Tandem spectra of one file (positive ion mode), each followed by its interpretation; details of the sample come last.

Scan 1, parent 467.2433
383.186 / 999 <C23H27O5+ loss of C5H8O>
384.189 / 459
425.233 / 224 <C26H33O5+ loss of C2H2O>
426.236 / 120
259.134 / 106 <C16H19O3+>
205.087 / 105 <C12H13O3+>
341.138 / 101 <C20H21O5+ loss of C8H14O>
355.191 / 57 <C22H27O4+ loss of C6H8O2>
231.138 / 57 <C15H19O2+>
220.146 / 49
Assignment: Ion formula probably C28H35O6+. It comes off at 327 s.

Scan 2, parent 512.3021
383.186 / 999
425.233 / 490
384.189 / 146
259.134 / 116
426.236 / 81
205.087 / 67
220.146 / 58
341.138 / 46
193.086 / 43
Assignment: Ranked ion formulas (unconfirmed): C30H42NO6+, score 0.34. It comes off at 327 s.

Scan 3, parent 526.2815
421.202 / 999 <C26H29O5+ loss of C4H11NO2>
379.154 / 213 <C23H23O5+ loss of C7H17NO2>
422.204 / 162
301.108 / 137 <C17H17O5+>
350.152 / 67
309.113 / 52 <C19H17O4+>
337.109 / 48
351.159 / 44 <C22H23O4+ loss of C8H17NO3>
231.065 / 42 <C13H11O4+>
273.112 / 41 <C16H17O4+>
Assignment: Ion formula probably C30H40NO7+. Another ion of the same compound would help confirm this. It comes off at 328 s.

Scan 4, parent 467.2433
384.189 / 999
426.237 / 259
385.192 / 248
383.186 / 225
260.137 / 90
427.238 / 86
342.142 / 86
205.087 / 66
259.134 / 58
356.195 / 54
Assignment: Ion formula probably C28H35O6+. A better scan would help confirm this. It comes off at 328 s.

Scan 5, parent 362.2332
97.029 / 999 <C5H5O2+>
153.091 / 876 <C9H13O2+>
111.044 / 473 <C6H7O2+>
317.175 / 304 <C19H25O4+ loss of C2H7N>
199.097 / 295 <C10H15O4+ loss of C11H17N>
107.967 / 274
233.118 / 239 <C14H17O3+ loss of C7H15NO>
107.086 / 154 <C8H11+>
125.097 / 129 <C8H13O+>
109.102 / 127 <C8H13+>
Assignment: Ion formula probably C21H32NO4+. Another ion of the same compound would help confirm this. It comes off at 328 s.

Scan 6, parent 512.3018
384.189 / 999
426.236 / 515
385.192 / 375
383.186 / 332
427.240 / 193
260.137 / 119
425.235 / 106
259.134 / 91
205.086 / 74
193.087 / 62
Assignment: Ion formula probably C30H42NO6+. A better scan would help confirm this. It comes off at 328 s.

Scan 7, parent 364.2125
97.029 / 999 <C5H5O2+>
153.091 / 773 <C9H13O2+>
111.044 / 469 <C6H7O2+>
125.096 / 223 <C8H13O+>
199.097 / 209 <C10H15O4+ loss of C10H15NO>
107.086 / 147 <C8H11+>
109.101 / 79 <C8H13+>
154.095 / 49
181.087 / 46 <C10H13O3+ loss of C10H17NO2>
98.032 / 42
Assignment: Ion formula probably C20H30NO5+. It comes off at 329 s.

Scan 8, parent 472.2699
312.172 / 999 <C20H24O3+•>
270.125 / 168 <C17H18O3+•>
313.176 / 146
285.149 / 137 <C18H21O3+ loss of C9H17NO3>
269.117 / 127 <C17H17O3+>
241.123 / 112 <C16H17O2+>
311.165 / 86 <C20H23O3+ loss of C7H15NO3>
297.150 / 68 <C19H21O3+ loss of C8H17NO3>
330.183 / 52
288.136 / 50
Assignment: Likely formula C27H34O6 ([M+NH4]+, ion C27H38NO6+). It comes off at 329 s.

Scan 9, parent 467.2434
383.186 / 999 <C23H27O5+ loss of C5H8O>
425.234 / 258 <C26H33O5+ loss of C2H2O>
259.134 / 171 <C16H19O3+>
205.087 / 145 <C12H13O3+>
384.189 / 132
193.087 / 91 <C11H13O3+>
220.146 / 79
355.191 / 77 <C22H27O4+ loss of C6H8O2>
341.138 / 69 <C20H21O5+ loss of C8H14O>
205.123 / 61 <C13H17O2+>
Assignment: Ion formula probably C28H35O6+. It comes off at 330 s.

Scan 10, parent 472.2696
312.172 / 999 <C20H24O3+•>
313.176 / 327
270.125 / 157 <C17H18O3+•>
311.164 / 115 <C20H23O3+ loss of C7H15NO3>
297.149 / 114 <C19H21O3+ loss of C8H17NO3>
285.150 / 101 <C18H21O3+ loss of C9H17NO3>
241.122 / 84 <C16H17O2+>
269.117 / 76
419.224 / 67 <C27H31O4+ loss of 2 H2O + NH3>
420.228 / 58
Assignment: Likely formula C27H34O6 ([M+NH4]+, ion C27H38NO6+). It comes off at 330 s.

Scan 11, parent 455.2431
367.191 / 999 <C23H27O4+ loss of C4H8O2>
412.188 / 520
437.234 / 413 <C27H33O5+ loss of H2O>
268.147 / 311 <C18H20O2+•>
395.222 / 262 <C25H31O4+ loss of C2H4O2>
312.172 / 244 <C20H24O3+•>
455.244 / 170 <precursor>
368.192 / 140
413.192 / 82
339.196 / 81 <C22H27O3+ loss of C5H8O3>
Assignment: Composition C27H35O6+; not identified further. A better scan would help confirm this. It comes off at 331 s.

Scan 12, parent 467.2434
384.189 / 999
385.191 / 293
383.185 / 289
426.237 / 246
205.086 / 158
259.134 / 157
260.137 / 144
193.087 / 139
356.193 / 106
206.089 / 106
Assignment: Ion formula probably C28H35O6+. A better scan would help confirm this. Some main peaks are unassigned, so the spectrum may be mixed. It comes off at 332 s.

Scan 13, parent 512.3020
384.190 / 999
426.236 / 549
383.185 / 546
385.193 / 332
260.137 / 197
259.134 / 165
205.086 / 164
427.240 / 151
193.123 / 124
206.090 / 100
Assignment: Ion formula probably C30H42NO6+. A better scan would help confirm this. It comes off at 332 s.

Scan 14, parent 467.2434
383.186 / 999 <C23H27O5+ loss of C5H8O>
384.189 / 459
355.154 / 297 <C21H23O5+ loss of C7H12O>
425.234 / 227 <C26H33O5+ loss of C2H2O>
259.133 / 215 <C16H19O3+>
205.087 / 210 <C12H13O3+>
193.086 / 157 <C11H13O3+>
426.237 / 143
203.107 / 108 <C13H15O2+>
355.192 / 100 <C22H27O4+ loss of C6H8O2>
Assignment: Likely formula C28H34O6 ([M+H]+, ion C28H35O6+). It comes off at 333 s.

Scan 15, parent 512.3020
383.186 / 999 <C23H27O5+ loss of C7H15NO>
425.234 / 536 <C26H33O5+ loss of C4H9NO>
384.189 / 407
426.237 / 290
355.154 / 278 <C21H23O5+ loss of C9H19NO>
259.133 / 248 <C16H19O3+>
205.087 / 186 <C12H13O3+>
193.086 / 144 <C11H13O3+>
356.157 / 115
397.202 / 110 <C24H29O5+ loss of C6H13NO>
Assignment: Ion formula probably C30H42NO6+. A better scan would help confirm this. It comes off at 333 s.

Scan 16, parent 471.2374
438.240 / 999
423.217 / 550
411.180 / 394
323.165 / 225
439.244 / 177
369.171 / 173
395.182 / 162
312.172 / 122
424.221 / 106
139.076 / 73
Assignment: Fragments with one fitting formula: 139.076 C8H11O2+. Ranked ion formulas (unconfirmed): C27H35O7+, score 0.17. It comes off at 333 s.

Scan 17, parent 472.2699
330.183 / 999 <C20H26O4+•>
277.144 / 385 <C16H21O4+ loss of C11H17NO2>
288.136 / 185 <C17H20O4+•>
287.128 / 130 <C17H19O4+ loss of C10H19NO2>
331.187 / 107
329.176 / 95 <C20H25O4+ loss of C7H13NO2>
179.107 / 91 <C11H15O2+>
312.173 / 90
395.186 / 78 <C24H27O5+ loss of C3H11NO>
163.076 / 74 <C10H11O2+>
Assignment: Ion formula probably C27H38NO6+. It comes off at 335 s.

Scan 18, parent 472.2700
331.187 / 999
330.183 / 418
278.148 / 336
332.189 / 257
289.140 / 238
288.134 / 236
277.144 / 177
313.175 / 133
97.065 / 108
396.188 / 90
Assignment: Ion formula probably C27H38NO6+. A better scan would help confirm this. Some main peaks are unassigned, so the spectrum may be mixed. It comes off at 336 s.

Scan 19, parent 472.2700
330.183 / 999 <C20H26O4+•>
331.187 / 365
277.144 / 308 <C16H21O4+ loss of C11H17NO2>
288.135 / 299
287.128 / 161 <C17H19O4+ loss of C10H19NO2>
312.172 / 158
278.148 / 89
289.139 / 86
315.159 / 83
163.075 / 79 <C10H11O2+>
Assignment: Ion formula probably C27H38NO6+. It comes off at 336 s.

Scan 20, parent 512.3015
383.186 / 999 <C23H27O5+ loss of C7H15NO>
425.233 / 449 <C26H33O5+ loss of C4H9NO>
193.087 / 137 <C11H13O3+>
384.189 / 109
341.138 / 92
189.091 / 89 <C12H13O2+>
205.086 / 81 <C12H13O3+>
259.133 / 65 <C16H19O3+>
233.154 / 55 <C15H21O2+>
337.182 / 54
Assignment: Ion formula probably C30H42NO6+. A better scan would help confirm this. It comes off at 338 s.

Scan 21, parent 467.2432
383.186 / 999 <C23H27O5+ loss of C5H8O>
384.190 / 379
341.139 / 192 <C20H21O5+ loss of C8H14O>
425.235 / 173
259.134 / 123 <C16H19O3+>
193.086 / 92 <C11H13O3+>
139.076 / 89 <C8H11O2+>
189.091 / 87 <C12H13O2+>
205.087 / 84 <C12H13O3+>
426.238 / 77
Assignment: Ion formula probably C28H35O6+. It comes off at 338 s.

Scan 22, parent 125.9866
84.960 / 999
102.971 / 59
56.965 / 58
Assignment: Likely calcium adduct ion: CaC3H4NO2+. It comes off at 339 s.

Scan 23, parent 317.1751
317.175 / 999 <precursor>
246.126 / 162 <C15H18O3+•>
109.065 / 64 <C7H9O+>
193.087 / 47 <C11H13O3+ loss of C8H12O>
217.122 / 37 <C14H17O2+ loss of C5H8O2>
233.117 / 30
217.088 / 26
247.130 / 23
219.953 / 21
55.930 / 14
Assignment: Likely formula C19H24O4 ([M+H]+, ion C19H25O4+). It comes off at 339 s.

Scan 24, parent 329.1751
205.086 / 999 <C12H13O3+ loss of C8H12O>
329.175 / 286 <precursor>
259.133 / 270 <C16H19O3+ loss of C4H6O>
287.128 / 194 <C17H19O4+ loss of C3H6>
245.118 / 158 <C15H17O3+ loss of C5H8O>
241.122 / 132 <C16H17O2+ loss of C4H8O2>
71.050 / 130 <C4H7O+>
257.118 / 129 <C16H17O3+ loss of C4H8O>
231.103 / 127 <C14H15O3+ loss of C6H10O>
123.081 / 118
Assignment: Likely formula C20H24O4 ([M+H]+, ion C20H25O4+). It comes off at 340 s.

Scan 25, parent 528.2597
399.145 / 999 <C22H23O7+ loss of C7H15NO>
119.086 / 313 <C9H11+>
275.093 / 207 <C15H15O5+>
89.060 / 185
393.148 / 152
237.076 / 150 <C12H13O5+>
133.086 / 142
400.147 / 125
319.119 / 114 <C17H19O6+>
215.048 / 109
Assignment: Likely formula C29H34O8 ([M+NH4]+, ion C29H38NO8+). A better scan would help confirm this. It comes off at 340 s.

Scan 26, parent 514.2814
193.087 / 999 <C11H13O3+>
235.097 / 581 <C13H15O4+>
261.149 / 370 <C16H21O3+>
289.144 / 356 <C17H21O4+>
219.101 / 135
247.097 / 117 <C14H15O4+>
395.187 / 71 <C24H27O5+ loss of C5H13NO2>
207.102 / 69 <C12H15O3+>
236.100 / 65
194.090 / 55
Assignment: Ion formula probably C29H40NO7+. It comes off at 342 s.

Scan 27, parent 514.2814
193.087 / 999 <C11H13O3+>
235.097 / 503 <C13H15O4+>
289.144 / 331 <C17H21O4+>
261.149 / 306 <C16H21O3+>
194.090 / 148
219.102 / 148 <C13H15O3+>
236.100 / 134
290.147 / 126
247.097 / 118 <C14H15O4+>
262.153 / 79
Assignment: Ion formula probably C29H40NO7+. It comes off at 342 s.

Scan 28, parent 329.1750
259.133 / 999 <C16H19O3+ loss of C4H6O>
241.123 / 819 <C16H17O2+ loss of C4H8O2>
71.050 / 628 <C4H7O+>
260.137 / 503
217.086 / 234 <C13H13O3+ loss of C7H12O>
242.126 / 226
231.138 / 181 <C15H19O2+ loss of C5H6O2>
189.092 / 157 <C12H13O2+ loss of C8H12O2>
218.090 / 91
232.144 / 90
Assignment: Likely formula C20H24O4 ([M+H]+, ion C20H25O4+). It comes off at 343 s.

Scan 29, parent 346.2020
259.133 / 999 <C16H19O3+ loss of C4H9NO>
71.050 / 481 <C4H7O+>
241.123 / 455 <C16H17O2+ loss of C4H11NO2>
260.136 / 331
242.126 / 167
217.087 / 73 <C13H13O3+ loss of C7H15NO>
169.086 / 49 <C9H13O3+ loss of C11H15NO>
72.053 / 43
Assignment: Ion formula probably C20H28NO4+. It comes off at 343 s.
Possible structures for C20H24O4 [M+NH4]+ (probability): (4-butanoyloxy-2,3-dimethylnaphthalen-1-yl) butanoate, CCCC(=O)Oc1c(C)c(C)c(OC(=O)CCC)c2ccccc12, p=7% | Cc1c(C)c(OC(=O)C(C)C)c2ccccc2c1OC(=O)C(C)C, p=6% | CCc1cc(OC(=O)C(C)C)c2ccccc2c1OC(=O)C(C)C, p=3% | other, p=84%

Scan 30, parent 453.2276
337.144 / 999 <C21H21O4+ loss of C6H12O2>
352.167 / 561 <C22H24O4+•>
367.118 / 287 <C21H19O6+ loss of C6H14>
338.149 / 163
453.228 / 126 <precursor>
411.181 / 98 <C24H27O6+ loss of C3H6>
365.174 / 83
353.171 / 80
349.108 / 71
350.115 / 61
Assignment: Likely formula C27H32O6 ([M+H]+, ion C27H33O6+). It comes off at 346 s.

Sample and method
Organism: Homo sapiens
Mass spectrometer: Q Exactive
This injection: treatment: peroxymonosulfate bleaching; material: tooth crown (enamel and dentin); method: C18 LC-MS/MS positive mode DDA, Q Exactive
Project: phase 3 300 human teeth samples
